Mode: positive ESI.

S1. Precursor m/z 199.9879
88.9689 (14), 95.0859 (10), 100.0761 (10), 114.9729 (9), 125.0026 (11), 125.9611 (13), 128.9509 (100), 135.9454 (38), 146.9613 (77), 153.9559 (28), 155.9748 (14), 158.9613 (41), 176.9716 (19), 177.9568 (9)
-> Likely inorganic or metal-containing ion. Confidence 0.80. Observed at 3.3 min.

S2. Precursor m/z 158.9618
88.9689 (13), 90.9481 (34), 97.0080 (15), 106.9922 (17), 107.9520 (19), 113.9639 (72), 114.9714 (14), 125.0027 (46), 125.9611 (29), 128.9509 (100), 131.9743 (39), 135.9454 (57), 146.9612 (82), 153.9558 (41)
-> Likely inorganic or metal-containing ion. Confidence 0.80. Observed at 3.5 min.

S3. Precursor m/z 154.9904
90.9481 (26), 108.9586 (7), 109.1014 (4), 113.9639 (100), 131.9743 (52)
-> Likely inorganic or metal-containing ion. Confidence 0.80. Observed at 3.4 min.

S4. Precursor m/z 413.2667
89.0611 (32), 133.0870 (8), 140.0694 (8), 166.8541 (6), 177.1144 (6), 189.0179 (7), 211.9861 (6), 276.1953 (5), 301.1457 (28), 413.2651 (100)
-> Best ion formula, uncertain: C24H38NaO4+. Observed at 3.5 min.

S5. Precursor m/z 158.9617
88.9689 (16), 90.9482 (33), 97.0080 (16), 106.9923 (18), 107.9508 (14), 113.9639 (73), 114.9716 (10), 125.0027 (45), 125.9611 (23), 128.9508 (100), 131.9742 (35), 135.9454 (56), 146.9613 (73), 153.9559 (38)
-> Likely inorganic or metal-containing ion. Confidence 0.80. Observed at 3.3 min.

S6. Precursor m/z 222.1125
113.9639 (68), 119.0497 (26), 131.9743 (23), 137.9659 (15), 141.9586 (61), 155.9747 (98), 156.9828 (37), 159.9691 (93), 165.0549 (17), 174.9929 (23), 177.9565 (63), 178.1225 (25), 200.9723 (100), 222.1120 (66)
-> Best ion formula, uncertain: C12H16NO3+. The call may need more than this one scan. Much of the strong signal is not assigned to this ion. Observed at 3.4 min.

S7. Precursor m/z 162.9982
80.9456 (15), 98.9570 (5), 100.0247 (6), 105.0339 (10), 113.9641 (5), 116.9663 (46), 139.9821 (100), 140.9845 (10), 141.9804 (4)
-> Likely inorganic or metal-containing ion. Confidence 0.80. Observed at 3.4 min.

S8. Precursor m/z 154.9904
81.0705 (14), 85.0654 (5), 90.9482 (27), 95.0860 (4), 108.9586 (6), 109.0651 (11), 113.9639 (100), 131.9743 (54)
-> Reads as iron adduct ion (FeC4H7N2O+). Confidence 0.92. Observed at 3.4 min.

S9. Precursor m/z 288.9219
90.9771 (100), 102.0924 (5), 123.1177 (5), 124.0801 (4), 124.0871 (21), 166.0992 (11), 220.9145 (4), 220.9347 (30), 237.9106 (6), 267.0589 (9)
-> Likely inorganic or metal-containing ion. Confidence 0.80. Observed at 3.4 min.

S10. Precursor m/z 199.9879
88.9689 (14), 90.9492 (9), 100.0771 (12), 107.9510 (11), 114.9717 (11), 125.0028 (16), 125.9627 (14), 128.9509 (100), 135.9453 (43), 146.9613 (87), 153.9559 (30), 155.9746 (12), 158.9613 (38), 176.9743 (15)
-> Likely inorganic or metal-containing ion. Confidence 0.80. Observed at 3.5 min.

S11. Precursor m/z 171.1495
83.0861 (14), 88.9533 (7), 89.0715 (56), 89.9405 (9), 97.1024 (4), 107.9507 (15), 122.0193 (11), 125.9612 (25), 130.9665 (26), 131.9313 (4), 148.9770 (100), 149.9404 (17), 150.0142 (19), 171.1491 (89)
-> Best ion formula, uncertain: C9H19N2O+. The call may need more than this one scan. Much of the strong signal is not assigned to this ion. Observed at 3.3 min.

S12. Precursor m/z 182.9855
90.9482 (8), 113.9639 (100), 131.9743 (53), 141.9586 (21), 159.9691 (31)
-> Likely inorganic or metal-containing ion. Confidence 0.80. Observed at 3.3 min.

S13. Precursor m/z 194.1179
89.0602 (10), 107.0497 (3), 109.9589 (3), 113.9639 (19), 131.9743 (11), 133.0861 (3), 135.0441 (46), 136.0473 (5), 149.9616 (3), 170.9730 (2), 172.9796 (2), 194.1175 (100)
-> Best ion formula, uncertain: C11H16NO2+. Confidence 0.85. Observed at 3.3 min.
Fragment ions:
  107.0497 C7H7O+
  135.0441 C8H7O2+
  194.1175 C11H16NO2+ (precursor)
Structure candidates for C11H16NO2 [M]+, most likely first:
  (4-carboxyphenyl)methyl-trimethylazanium, C[N+](C)(C)Cc1ccc(C(=O)O)cc1: 12%
  not listed: 88%

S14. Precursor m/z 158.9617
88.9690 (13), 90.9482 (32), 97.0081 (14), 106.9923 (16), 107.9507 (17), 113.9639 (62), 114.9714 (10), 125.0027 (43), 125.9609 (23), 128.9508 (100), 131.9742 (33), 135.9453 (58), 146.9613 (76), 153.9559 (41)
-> Likely inorganic or metal-containing ion. Confidence 0.80. Observed at 3.4 min.

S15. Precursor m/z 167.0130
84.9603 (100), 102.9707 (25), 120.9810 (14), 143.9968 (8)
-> Likely inorganic or metal-containing ion. Confidence 0.80. Observed at 3.3 min.

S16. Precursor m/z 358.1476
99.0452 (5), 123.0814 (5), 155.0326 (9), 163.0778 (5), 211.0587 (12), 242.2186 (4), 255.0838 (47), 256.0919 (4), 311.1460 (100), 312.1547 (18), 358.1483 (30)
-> Candidate ion formulas, none certain: C20H24NO3S+ (65% of fragment height). If C20H24NO3S+: fragment formulas: 255.0838 C16H15OS+, 211.0587 C14H11S+, 123.0814 C8H11O+, 99.0452 C5H7O2+. Observed at 3.3 min.

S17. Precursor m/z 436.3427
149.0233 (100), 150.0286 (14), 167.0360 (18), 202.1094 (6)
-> Best ion formula, uncertain: C26H46NO4+. A better scan would help confirm this. Confidence 0.84. Observed at 3.4 min.
Fragment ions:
  149.0233 C8H5O3+
Structure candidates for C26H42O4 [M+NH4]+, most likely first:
  Dinonyl phthalate, CCCCCCCCCOC(=O)c1ccccc1C(=O)OCCCCCCCCC: 10%
  2-octadecoxycarbonylbenzoic acid, CCCCCCCCCCCCCCCCCCOC(=O)c1ccccc1C(=O)O: 5%
  Octyl decyl phthalate, CCCCCCCCCCOC(=O)c1ccccc1C(=O)OCCCCCCCC: 4%
  bis(2-ethylheptyl) benzene-1,2-dicarboxylate, CCCCCC(CC)COC(=O)c1ccccc1C(=O)OCC(CC)CCCCC: 3%
  not listed: 78%

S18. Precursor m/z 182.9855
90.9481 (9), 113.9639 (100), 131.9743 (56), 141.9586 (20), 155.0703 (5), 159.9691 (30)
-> Likely inorganic or metal-containing ion. Confidence 0.80. Observed at 3.5 min.

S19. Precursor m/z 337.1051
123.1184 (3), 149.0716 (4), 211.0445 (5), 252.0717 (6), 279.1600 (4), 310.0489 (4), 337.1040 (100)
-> Best ion formula, uncertain: C16H13N6O3+. A better scan would help confirm this. Observed at 3.5 min.

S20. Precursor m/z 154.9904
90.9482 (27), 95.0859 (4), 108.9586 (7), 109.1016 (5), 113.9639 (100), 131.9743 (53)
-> Reads as iron adduct ion (FeC4H7N2O+). Confidence 0.92. Observed at 3.3 min.

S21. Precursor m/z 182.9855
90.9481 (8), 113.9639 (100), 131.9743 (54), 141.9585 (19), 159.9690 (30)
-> Likely inorganic or metal-containing ion. Confidence 0.80. Observed at 3.4 min.

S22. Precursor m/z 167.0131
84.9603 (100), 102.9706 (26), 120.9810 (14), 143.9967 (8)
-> Likely inorganic or metal-containing ion. Confidence 0.80. Observed at 3.5 min.

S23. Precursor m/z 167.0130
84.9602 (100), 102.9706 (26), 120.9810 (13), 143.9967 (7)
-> Likely inorganic or metal-containing ion. Confidence 0.80. Observed at 3.4 min.

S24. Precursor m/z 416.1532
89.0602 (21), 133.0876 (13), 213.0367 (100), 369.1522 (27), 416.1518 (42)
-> Small ions: 89.0602 C4H9O2+. Possible markers: 89.0602 (polyethylene glycol unit). Candidate ion formulas, none certain: C22H26NO5S+ (82% of fragment height); C16H27NNaO10+ (76% of fragment height). The first would be C22H25NO5S as [M+H]+. Observed at 3.3 min.

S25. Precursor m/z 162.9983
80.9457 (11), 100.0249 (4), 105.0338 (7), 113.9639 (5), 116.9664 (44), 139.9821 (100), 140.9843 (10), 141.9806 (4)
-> Likely inorganic or metal-containing ion. Confidence 0.80. Observed at 3.3 min.

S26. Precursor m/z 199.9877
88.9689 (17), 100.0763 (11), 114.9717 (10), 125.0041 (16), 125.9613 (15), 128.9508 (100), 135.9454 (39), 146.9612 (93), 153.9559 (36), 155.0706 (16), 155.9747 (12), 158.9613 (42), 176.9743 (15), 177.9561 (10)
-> Likely inorganic or metal-containing ion. Confidence 0.80. Observed at 3.4 min.

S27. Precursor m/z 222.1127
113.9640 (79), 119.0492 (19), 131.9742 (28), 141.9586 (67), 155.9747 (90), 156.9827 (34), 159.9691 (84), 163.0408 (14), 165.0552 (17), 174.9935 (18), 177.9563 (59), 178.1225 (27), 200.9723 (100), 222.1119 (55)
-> Best ion formula, uncertain: C12H16NO3+. The call may need more than this one scan. Much of the strong signal is not assigned to this ion. Observed at 3.5 min.

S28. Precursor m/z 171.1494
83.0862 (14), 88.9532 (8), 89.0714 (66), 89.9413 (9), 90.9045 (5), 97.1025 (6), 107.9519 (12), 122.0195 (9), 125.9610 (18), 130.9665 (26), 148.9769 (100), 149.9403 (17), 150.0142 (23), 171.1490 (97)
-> Best ion formula, uncertain: C9H19N2O+. The call may need more than this one scan. Much of the strong signal is not assigned to this ion. Observed at 3.5 min.

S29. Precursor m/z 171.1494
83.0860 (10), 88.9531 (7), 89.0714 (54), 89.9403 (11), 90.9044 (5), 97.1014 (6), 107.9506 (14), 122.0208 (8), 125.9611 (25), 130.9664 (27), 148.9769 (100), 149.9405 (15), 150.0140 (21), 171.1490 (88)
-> Best ion formula, uncertain: C9H19N2O+. The call may need more than this one scan. Much of the strong signal is not assigned to this ion. Observed at 3.4 min.

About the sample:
Sample origin: Homo sapiens
MS platform: Q Exactive
Preparation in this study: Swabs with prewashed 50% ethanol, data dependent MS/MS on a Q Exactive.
Material: skin or object surface swab
Extract: 50% ethanol swab
Data set: MS Group 4 Person 4.1 through 4.4
